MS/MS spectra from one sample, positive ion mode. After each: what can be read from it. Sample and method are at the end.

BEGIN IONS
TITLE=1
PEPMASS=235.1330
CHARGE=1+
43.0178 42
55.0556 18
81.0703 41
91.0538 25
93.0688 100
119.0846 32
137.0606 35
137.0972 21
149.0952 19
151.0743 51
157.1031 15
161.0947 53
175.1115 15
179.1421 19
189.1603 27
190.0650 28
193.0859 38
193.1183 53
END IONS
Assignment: Ion formula probably C14H19O3+.

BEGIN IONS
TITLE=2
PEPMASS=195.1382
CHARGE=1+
55.0542 19 C4H7+
57.0328 28 C3H5O+
57.0701 19 C4H9+
67.0550 87 C5H7+
69.0694 21 C5H9+
69.9502 15
79.0547 100 C6H7+
81.0698 25 C6H9+
83.0491 40 C5H7O+
93.0689 37 C7H9+
95.0151 18
105.0703 27 C8H9+
107.0850 45 C8H11+
110.0729 17
121.0640 18 C8H9O+
130.0784 15 C10H10+•
135.1176 24 C10H15+
136.0455 31
END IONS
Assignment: Ion C12H19O2+, likely [M+H]+ of C12H18O2; structure open. Estimated probability 0.87.

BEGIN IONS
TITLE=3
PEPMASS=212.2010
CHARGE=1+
44.0138 12 CH2NO+
46.0659 8 C2H8N+
55.0547 23 C4H7+
57.0697 8 C4H9+
58.0374 4
69.0699 24 C5H9+
72.0443 27 C3H6NO+
74.0606 10 C3H8NO+
83.0847 41 C6H11+
95.0845 4 C7H11+
97.1014 10 C7H13+
119.0618 3
123.1180 11
128.1040 5
131.0837 4
154.9780 4
170.1524 22
212.2004 100 C13H26NO+ precursor
END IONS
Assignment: [M+H]+ of C13H25NO, probably N-Ethyl-4-menthane-3-carboxamide, CCNC(=O)C1CC(C)CCC1C(C)C. Class: Prenol lipids. Estimated probability 0.79.
Structure candidates for C13H25NO [M+H]+, most likely first: N-Ethyl-4-menthane-3-carboxamide, CCNC(=O)C1CC(C)CCC1C(C)C, p=0.79; none of these, p=0.21

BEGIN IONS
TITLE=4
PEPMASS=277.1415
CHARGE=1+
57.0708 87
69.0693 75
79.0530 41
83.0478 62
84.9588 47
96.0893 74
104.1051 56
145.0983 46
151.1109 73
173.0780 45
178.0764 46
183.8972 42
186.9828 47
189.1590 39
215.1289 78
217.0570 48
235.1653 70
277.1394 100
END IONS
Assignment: Precursor loses C5H8O4 to 145.0983. Small ions: 69.0693 C5H9+.

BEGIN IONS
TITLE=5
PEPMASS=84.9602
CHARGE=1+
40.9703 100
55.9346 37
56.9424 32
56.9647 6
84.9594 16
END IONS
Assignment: Reads as inorganic or metal-containing ion. Estimated probability 0.80.

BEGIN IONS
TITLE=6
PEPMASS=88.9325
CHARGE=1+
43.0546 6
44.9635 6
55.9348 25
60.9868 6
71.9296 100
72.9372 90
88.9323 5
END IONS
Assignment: Reads as inorganic or metal-containing ion. Estimated probability 0.80.

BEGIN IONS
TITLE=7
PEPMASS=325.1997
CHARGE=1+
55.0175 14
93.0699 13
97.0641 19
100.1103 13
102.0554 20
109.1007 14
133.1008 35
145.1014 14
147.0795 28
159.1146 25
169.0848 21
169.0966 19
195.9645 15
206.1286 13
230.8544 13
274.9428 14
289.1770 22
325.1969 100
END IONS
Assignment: Precursor loses 2 H2O to 289.1770. Small ions: 145.1014 C11H13+, 133.1008 C10H13+, 109.1007 C8H13+, 102.0554 C4H8NO2+, 93.0699 C7H9+, 55.0175 C3H3O+.

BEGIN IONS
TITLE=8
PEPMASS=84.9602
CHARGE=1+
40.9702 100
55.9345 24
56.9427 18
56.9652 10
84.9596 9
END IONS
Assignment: Reads as inorganic or metal-containing ion. Estimated probability 0.80.

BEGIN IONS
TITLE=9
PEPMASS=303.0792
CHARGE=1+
57.0703 10 C4H9+
182.0722 12 C13H10O+•
217.0410 100 C13H10ClO+
END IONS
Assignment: Ion formula probably C17H16ClO3+. Estimated probability 0.77.
Structure candidates for C17H17ClO4 [M+H-H2O]+, most likely first: Fenirofibrate, CC(C)(Oc1ccc(C(O)c2ccc(Cl)cc2)cc1)C(=O)O, p=0.30; none of these, p=0.70

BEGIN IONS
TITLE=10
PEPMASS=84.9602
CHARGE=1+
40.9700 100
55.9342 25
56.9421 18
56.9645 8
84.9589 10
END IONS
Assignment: Reads as inorganic or metal-containing ion. Estimated probability 0.80.

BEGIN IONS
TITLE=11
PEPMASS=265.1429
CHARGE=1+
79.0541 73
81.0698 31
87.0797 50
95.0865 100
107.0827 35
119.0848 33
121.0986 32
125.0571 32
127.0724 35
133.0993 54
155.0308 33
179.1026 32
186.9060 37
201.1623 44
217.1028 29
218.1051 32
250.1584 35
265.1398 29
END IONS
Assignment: Precursor loses C5H8O4 to 133.0993, C6H10O4 to 119.0848. Small ions: 119.0848 C9H11+, 81.0698 C6H9+, 79.0541 C6H7+.

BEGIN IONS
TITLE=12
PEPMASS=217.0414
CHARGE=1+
55.0184 13 C3H3O+
79.0540 5 C6H7+
83.0513 12
84.9379 7
111.8664 6
118.0660 8
121.0271 7
127.8603 6
137.0593 7
144.0570 6
144.9151 7
152.0570 6
153.0701 5 C12H9+
161.1326 6
166.8741 5
181.0643 31 C13H9O+
182.0717 100 C13H10O+•
217.0402 63 C13H10ClO+ precursor
END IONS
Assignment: Ion formula probably C13H10ClO+. This spectrum alone may not be enough to confirm it. Estimated probability 0.83.

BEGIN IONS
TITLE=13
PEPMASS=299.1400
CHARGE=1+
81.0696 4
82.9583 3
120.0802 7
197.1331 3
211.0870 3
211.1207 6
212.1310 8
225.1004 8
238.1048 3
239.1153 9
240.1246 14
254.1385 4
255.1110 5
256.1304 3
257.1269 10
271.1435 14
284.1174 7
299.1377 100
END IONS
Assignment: The ion is C17H19N2O3+.

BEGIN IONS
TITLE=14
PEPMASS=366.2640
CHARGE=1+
60.0811 29 C3H10N+
81.0699 6 C6H9+
85.0283 100 C4H5O2+
95.0854 8 C7H11+
107.0857 6 C8H11+
109.1004 6 C8H13+
121.1006 6 C9H13+
163.1479 10 C12H19+
187.1483 5 C14H19+
366.2632 46 C21H36NO4+ precursor
END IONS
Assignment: Tentatively the lipid CAR 14:3 (C21H35NO4, [M+H]+). Estimated probability 0.68.

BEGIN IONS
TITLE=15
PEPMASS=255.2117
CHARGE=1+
55.0542 24 C4H7+
67.0547 35 C5H7+
81.0699 90 C6H9+
85.0271 21
91.0549 67 C7H7+
95.0853 56 C7H11+
97.9372 25
98.9838 29
105.0683 46
107.0839 25
145.0985 39
147.1161 35 C11H15+
159.1156 33
161.1326 100 C12H17+
185.1320 23 C14H17+
199.1479 40 C15H19+
227.1784 26 C17H23+
255.2096 94 C19H27+ precursor
END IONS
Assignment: Ion formula probably C19H27+. Estimated probability 0.59.

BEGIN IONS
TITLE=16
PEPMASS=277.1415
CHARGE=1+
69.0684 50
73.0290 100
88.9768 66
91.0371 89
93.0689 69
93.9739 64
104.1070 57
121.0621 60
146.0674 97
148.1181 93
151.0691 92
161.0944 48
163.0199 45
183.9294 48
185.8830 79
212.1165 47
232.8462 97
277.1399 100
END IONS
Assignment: Small ions: 104.1070 C5H14NO+. Possible markers: 104.1070 (choline).

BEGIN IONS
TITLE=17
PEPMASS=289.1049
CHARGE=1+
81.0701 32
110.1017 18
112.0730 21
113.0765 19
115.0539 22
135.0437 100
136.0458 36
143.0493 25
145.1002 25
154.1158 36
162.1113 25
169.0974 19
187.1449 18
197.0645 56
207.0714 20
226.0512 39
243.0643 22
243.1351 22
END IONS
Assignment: Small ions: 169.0974 C8H13N2O2+, 115.0539 C9H7+, 81.0701 C6H9+.

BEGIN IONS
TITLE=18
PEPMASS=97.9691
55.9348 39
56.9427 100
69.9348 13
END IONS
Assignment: Reads as inorganic or metal-containing ion. Estimated probability 0.80.

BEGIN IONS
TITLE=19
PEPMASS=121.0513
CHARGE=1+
52.0185 5 C3H2N+
65.0393 17
67.0295 21 C3H3N2+
93.0339 4
94.0403 55 C4H4N3+
121.0510 100 C5H5N4+ precursor
END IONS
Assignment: [M+H]+ of C5H4N4, probably Purine, c1ncc2nc[nH]c2n1. Estimated probability 0.83.
Structure candidates for C5H4N4 [M+H]+, most likely first: Purine, c1ncc2nc[nH]c2n1, p=0.83; none of these, p=0.17

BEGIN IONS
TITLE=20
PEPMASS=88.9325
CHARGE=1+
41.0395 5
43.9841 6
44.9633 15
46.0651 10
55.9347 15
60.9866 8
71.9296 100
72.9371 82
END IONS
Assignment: Reads as inorganic or metal-containing ion. Estimated probability 0.80.

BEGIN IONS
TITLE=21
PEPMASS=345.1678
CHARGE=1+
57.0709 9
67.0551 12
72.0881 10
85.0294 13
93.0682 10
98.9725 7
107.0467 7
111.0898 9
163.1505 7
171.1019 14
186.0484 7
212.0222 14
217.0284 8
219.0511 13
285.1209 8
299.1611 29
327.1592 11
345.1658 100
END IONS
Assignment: Precursor loses CH2O2 to 299.1611. Small ions: 171.1019 C9H15O3+.

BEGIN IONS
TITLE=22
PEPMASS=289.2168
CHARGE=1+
83.0499 5 C5H7O+
97.0648 100 C6H9O+
109.0648 68 C7H9O+
109.1002 4 C8H13+
123.0795 6 C8H11O+
253.1945 7 C19H25+
271.2056 7 C19H27O+
289.2164 30 C19H29O2+ precursor
END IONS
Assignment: [M+H]+ of C19H28O2; best candidate, uncertain: Testosterone, CC12CCC(=O)C=C1CCC1C2CCC2(C)C(O)CCC12. Class: Steroids and steroid derivatives. Estimated probability 0.63.
Structure candidates for C19H28O2 [M+H]+, most likely first: Testosterone, CC12CCC(=O)C=C1CCC1C2CCC2(C)C(O)CCC12, p=0.63; CC1CC2C(CCC3=CC(=O)CCC32C)C2CCC(O)C12, p=0.04; none of these, p=0.33

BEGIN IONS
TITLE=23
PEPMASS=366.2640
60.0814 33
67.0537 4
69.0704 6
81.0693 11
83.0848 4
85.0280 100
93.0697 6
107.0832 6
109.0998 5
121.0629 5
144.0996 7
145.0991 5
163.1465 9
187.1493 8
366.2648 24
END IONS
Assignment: Small ions: 93.0697 C7H9+, 85.0280 C4H5O2+, 81.0693 C6H9+, 69.0704 C5H9+. Possible markers: 85.0280 (the acylcarnitine marker).

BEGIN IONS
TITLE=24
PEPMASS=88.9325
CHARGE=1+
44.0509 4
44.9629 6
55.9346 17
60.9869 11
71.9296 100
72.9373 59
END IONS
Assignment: Reads as inorganic or metal-containing ion. Estimated probability 0.80.

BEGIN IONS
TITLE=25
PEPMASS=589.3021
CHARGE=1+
301.1489 3
346.1924 3
392.1969 3 C23H26N3O3+
405.2020 4 C21H29N2O6+
406.2079 4
421.2373 4
464.2172 63 C26H30N3O5+
465.2244 45 C26H31N3O5+•
466.2319 9 C26H32N3O5+
571.2833 3
589.3022 100 C33H41N4O6+ precursor
END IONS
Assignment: Ion C33H41N4O6+, likely [M+H]+ of C33H40N4O6; structure open. Estimated probability 0.83.
Structure candidates for C33H40N4O6 [M+H]+, most likely first: CC=C1C(=CC2=NC(=Cc3[nH]c(CC4NC(=O)C(CC)=C4C)c(C)c3CCC(=O)O)C(CCC(=O)O)=C2C)NC(=O)C1C (in silico), p=0.13; none of these, p=0.87

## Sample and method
Organism or sample type: Homo sapiens
MS platform: 6545 Q-TOF LC/MS
Run details: dose: 30 uL injection
Dataset: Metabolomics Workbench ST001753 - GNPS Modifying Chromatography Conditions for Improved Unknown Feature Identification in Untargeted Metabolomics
Tags: GNPS
